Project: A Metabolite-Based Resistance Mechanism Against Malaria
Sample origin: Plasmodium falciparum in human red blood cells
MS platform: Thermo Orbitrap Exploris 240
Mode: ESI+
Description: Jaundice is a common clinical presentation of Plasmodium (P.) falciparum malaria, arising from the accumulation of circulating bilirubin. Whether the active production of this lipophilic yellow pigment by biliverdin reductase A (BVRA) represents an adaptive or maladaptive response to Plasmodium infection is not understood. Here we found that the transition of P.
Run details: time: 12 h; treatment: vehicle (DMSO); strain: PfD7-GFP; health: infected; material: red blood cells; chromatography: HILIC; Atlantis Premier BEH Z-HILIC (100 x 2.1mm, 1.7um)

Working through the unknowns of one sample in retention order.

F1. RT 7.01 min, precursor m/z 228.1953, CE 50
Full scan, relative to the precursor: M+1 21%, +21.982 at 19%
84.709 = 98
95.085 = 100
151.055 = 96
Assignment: Best ion formula, uncertain: C13H26NO2+. A better scan would help confirm this.

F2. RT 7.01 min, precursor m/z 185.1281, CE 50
58.943 = 16
98.060 = 23 "C5H8NO+ (C4H9NO lost)"
100.864 = 15
116.972 = 29
117.980 = 59
126.091 = 100 "C7H12NO+ (C2H5NO lost)"
Assignment: Best ion formula, uncertain: C9H17N2O2+. (p = 0.61) The spectrum may be mixed.
Chance of each structure for C9H16N2O2 [M+H]+: N-[3-(2-oxopyrrolidin-1-yl)propyl]acetamide, CC(=O)NCCCN1CCCC1=O 0.10 | other 0.90

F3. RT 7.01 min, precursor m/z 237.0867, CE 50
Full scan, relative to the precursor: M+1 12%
77.663 = 24
94.198 = 22
146.060 = 100 "C9H8NO+ (C2H5NO3 lost)"
Assignment: The ion is C11H13N2O4+. A better scan would help confirm this. (p = 0.98).
Chance of each structure for C11H12N2O4 [M+H]+: Formylkynurenine, NC(CC(=O)c1ccccc1NC=O)C(=O)O 0.14 | 2-amino-3-[(3S)-3-hydroperoxyindol-3-yl]propanoic acid, NC(CC1(OO)C=Nc2ccccc21)C(=O)O 0.05 | 3-(3-hydroxy-2-oxo-2,3-dihydro-1H-indol-3-yl)-alanine, NC(CC1(O)C(=O)Nc2ccccc21)C(=O)O 0.04 | other 0.77

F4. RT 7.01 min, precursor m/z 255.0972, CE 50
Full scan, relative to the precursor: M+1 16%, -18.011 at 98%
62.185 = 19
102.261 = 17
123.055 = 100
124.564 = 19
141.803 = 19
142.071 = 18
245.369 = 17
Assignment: The ion is C11H15N2O5+. A better scan would help confirm this.

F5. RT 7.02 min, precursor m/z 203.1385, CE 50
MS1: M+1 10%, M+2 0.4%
58.065 = 4 "C3H8N+"
72.044 = 7 "C3H6NO+"
100.076 = 100 "C5H10NO+"
126.091 = 11 "C7H12NO+ (C2H7NO2 lost)"
203.139 = 15 "precursor"
Assignment: [M+H]+ of C9H18N2O3; best candidate, uncertain: N-Acetylisoputreanine, CC(=O)NCCCNCCCC(=O)O. (p = 0.68).
Chance of each structure for C9H18N2O3 [M+H]+: N-Acetylisoputreanine, CC(=O)NCCCNCCCC(=O)O 0.68 | other 0.32

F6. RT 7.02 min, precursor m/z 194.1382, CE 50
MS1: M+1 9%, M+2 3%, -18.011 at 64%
47.056 = 7
58.065 = 23 "C3H8N+"
70.065 = 25 "C4H8N+"
88.076 = 21 "C4H10NO+"
107.049 = 10
118.087 = 11 "C5H12NO2+ (C3H8O2 lost)"
132.102 = 28 "C6H14NO2+ (C2H6O2 lost)"
135.044 = 90
150.113 = 32 "C6H16NO3+ (C2H4O lost)"
194.139 = 100 "precursor"
Assignment: The ion is C8H20NO4+. (p = 0.98)

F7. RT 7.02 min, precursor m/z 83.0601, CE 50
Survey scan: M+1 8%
42.034 = 100 "C2H4N+ (C2H3N lost)"
83.060 = 14 "precursor"
Assignment: The ion is C4H7N2+. A better scan would help confirm this. (p = 0.98)

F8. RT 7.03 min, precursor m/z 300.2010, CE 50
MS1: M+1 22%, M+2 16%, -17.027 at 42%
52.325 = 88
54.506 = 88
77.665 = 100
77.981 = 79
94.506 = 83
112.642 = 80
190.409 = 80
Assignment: Best ion formula, uncertain: C12H30NO7+. This ion alone may not settle the call. Much of the strong signal is not assigned to this ion.

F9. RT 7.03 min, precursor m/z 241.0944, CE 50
58.065 = 100 "C3H8N+"
70.065 = 13 "C4H8N+"
84.081 = 39 "C5H10N+"
98.096 = 6 "C6H12N+"
128.107 = 18 "C7H14NO+"
144.102 = 5 "C7H14NO2+ (C2H4KNO lost)"
168.102 = 4 "C9H14NO2+ (H4KNO lost)"
196.097 = 24
Assignment: [M+K]+ of C9H18N2O3; best candidate, uncertain: N-Acetylisoputreanine, CC(=O)NCCCNCCCC(=O)O. This ion alone may not settle the call. (p = 0.62) The spectrum may be mixed.

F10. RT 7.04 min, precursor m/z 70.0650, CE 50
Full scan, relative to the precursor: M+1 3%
42.034 = 1 "C2H4N+ (C2H4 lost)"
43.054 = 1 "C3H7+ (HCN lost)"
68.049 = 1
70.065 = 100 "precursor"
Assignment: C4H8N+; most likely C4H7N as [M+H]+. No structure assigned. (p = 0.82).
Chance of each structure for C4H7N [M+H]+: 1-Pyrroline, C1=NCCC1 0.19 | other 0.81

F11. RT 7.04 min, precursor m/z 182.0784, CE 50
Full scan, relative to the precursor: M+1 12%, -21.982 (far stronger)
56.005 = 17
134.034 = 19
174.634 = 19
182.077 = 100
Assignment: The ion is C7H13NNaO3+. This ion alone may not settle the call.

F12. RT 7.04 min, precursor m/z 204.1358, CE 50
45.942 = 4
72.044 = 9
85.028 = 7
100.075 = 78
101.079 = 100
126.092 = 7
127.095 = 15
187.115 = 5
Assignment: Best ion formula, uncertain: C11H19NNaO+. This ion alone may not settle the call. Much of the strong signal is not assigned to this ion. The spectrum may be mixed.

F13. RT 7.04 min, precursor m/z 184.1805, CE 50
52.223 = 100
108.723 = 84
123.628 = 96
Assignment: The ion is C10H22N3+. A better scan would help confirm this. Much of the strong signal is not assigned to this ion. The spectrum may be mixed.

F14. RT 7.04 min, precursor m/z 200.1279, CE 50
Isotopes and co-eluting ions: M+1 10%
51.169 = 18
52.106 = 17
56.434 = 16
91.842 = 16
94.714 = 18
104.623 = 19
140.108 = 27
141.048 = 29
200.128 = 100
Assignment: The ion is C10H18NO3+. A better scan would help confirm this. Much of the strong signal is not assigned to this ion.

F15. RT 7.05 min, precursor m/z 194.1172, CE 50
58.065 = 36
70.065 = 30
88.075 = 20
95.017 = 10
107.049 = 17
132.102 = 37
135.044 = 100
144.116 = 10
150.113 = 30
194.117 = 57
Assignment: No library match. No formula scored well. Neutral losses: C3H9N to 135.044. By mass alone: 132.102 C6H14NO2+, 107.049 C7H7O+, 88.075 C4H10NO+, 70.065 C4H8N+, 58.065 C3H8N+. The spectrum may be mixed.

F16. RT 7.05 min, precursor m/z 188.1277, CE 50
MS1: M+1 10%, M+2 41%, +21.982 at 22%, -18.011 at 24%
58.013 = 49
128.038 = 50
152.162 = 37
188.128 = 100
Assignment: The ion is C9H18NO3+. A better scan would help confirm this. Much of the strong signal is not assigned to this ion.

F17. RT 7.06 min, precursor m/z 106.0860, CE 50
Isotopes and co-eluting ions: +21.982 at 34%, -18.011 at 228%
43.128 = 18
43.513 = 17
64.196 = 19
70.065 = 64 "C4H8N+ (2 H2O lost)"
88.076 = 86 "C4H10NO+ (H2O lost)"
92.636 = 20
101.411 = 21
106.086 = 100 "precursor"
Assignment: Best structure, with high confidence: Diethanolamine, OCCNCCO (C4H11NO2, [M+H]+). (p = 0.95).
Chance of each structure for C4H11NO2 [M+H]+: Diethanolamine, OCCNCCO 0.95 | other 0.05

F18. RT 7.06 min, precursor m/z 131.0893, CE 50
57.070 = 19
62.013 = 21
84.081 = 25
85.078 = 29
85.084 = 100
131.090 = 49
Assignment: The ion is C6H12NO2+. The selected precursor is its M+1 isotope peak. The spectrum may be mixed.

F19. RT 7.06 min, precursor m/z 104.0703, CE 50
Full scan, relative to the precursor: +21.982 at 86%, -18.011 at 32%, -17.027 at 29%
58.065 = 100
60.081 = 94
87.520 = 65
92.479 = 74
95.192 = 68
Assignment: C4H10NO2+; most likely C4H9NO2 as [M+H]+. No structure assigned.

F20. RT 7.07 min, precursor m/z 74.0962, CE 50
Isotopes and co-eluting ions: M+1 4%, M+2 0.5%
46.065 = 11 "C2H8N+ (C2H4 lost)"
56.050 = 1
74.096 = 100 "precursor"
Assignment: The ion is C4H12N+. Class: Organonitrogen compounds. (p = 1.00)

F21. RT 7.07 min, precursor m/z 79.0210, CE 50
42.427 = 3
61.011 = 10 "C2H5S+ (H2O lost)"
63.998 = 24
79.021 = 100 "precursor"
Assignment: Best structure, with high confidence: Dimethyl sulfoxide, C[S+](C)[O-] (C2H6OS, [M+H]+). (p = 0.90).
Chance of each structure for C2H6OS [M+H]+: Dimethyl sulfoxide, C[S+](C)[O-] 0.90 | other 0.10

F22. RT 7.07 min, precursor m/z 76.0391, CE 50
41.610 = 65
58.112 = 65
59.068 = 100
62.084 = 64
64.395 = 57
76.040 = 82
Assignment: Best ion formula, uncertain: C2H6NO2+. A better scan would help confirm this. Much of the strong signal is not assigned to this ion.

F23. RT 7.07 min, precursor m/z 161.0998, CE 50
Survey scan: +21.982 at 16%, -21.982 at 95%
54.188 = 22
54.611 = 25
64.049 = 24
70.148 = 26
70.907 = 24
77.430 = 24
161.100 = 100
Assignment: The ion is C7H14NO3+. The selected precursor is its M+1 isotope peak.

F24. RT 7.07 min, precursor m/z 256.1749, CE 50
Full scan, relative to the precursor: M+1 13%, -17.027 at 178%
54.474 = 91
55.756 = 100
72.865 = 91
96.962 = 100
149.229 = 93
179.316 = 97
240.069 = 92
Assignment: Best ion formula, uncertain: C10H26NO6+. This ion alone may not settle the call. Much of the strong signal is not assigned to this ion.

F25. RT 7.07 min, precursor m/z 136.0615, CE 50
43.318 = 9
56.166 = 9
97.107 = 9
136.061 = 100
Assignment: The ion is C5H6N5+. A better scan would help confirm this.

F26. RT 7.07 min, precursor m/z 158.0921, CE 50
70.065 = 56 "C4H8N+ (C2H4N2O2 lost)"
77.038 = 15
112.087 = 80 "C5H10N3+ (CH2O2 lost)"
158.093 = 100 "precursor"
Assignment: C6H12N3O2+; most likely C6H11N3O2 as [M+H]+. No structure assigned. Class: Carboxylic acids and derivatives. (p = 0.81)

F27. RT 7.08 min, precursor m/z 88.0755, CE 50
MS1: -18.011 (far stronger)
43.018 = 20 "C2H3O+ (C2H7N lost)"
53.783 = 9
70.065 = 51 "C4H8N+ (H2O lost)"
71.387 = 11
85.608 = 9
88.076 = 100 "precursor"
Assignment: C4H10NO+; most likely C4H9NO as [M+H]+. No structure assigned. (p = 0.88).
Chance of each structure for C4H9NO [M+H]+: Dimethylacetamide, CC(=O)N(C)C 0.12 | 3-aminobutan-2-one, CC(=O)C(C)N 0.07 | pyrrolidin-3-ol, OC1CCNC1 0.04 | 2-(1-Aziridinyl)ethanol, OCCN1CC1 0.03 | other 0.74

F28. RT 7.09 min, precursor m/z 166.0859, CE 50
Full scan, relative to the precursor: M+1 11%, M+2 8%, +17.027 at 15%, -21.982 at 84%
48.536 = 15
51.834 = 15
103.091 = 16
120.080 = 100 "C8H10N+ (CH2O2 lost)"
Assignment: C9H12NO2+; most likely C9H11NO2 as [M+H]+. No structure assigned. A better scan would help confirm this. (p = 0.89).
Chance of each structure for C9H11NO2 [M+H]+: Phenylalanine, NC(Cc1ccccc1)C(=O)O 0.13 | other 0.87

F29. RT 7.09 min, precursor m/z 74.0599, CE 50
44.050 = 4 "C2H6N+ (CH2O lost)"
46.065 = 100 "C2H8N+ (CO lost)"
56.050 = 6 "C3H6N+ (H2O lost)"
57.034 = 5 "C3H5O+ (NH3 lost)"
Assignment: C3H8NO+; most likely C3H7NO as [M+H]+. No structure assigned. (p = 0.99) The spectrum may be mixed.
Chance of each structure for C3H7NO [M+H]+: Dimethylformamide, CN(C)C=O 0.49 | N-Methylacetamide, CNC(C)=O 0.03 | other 0.48
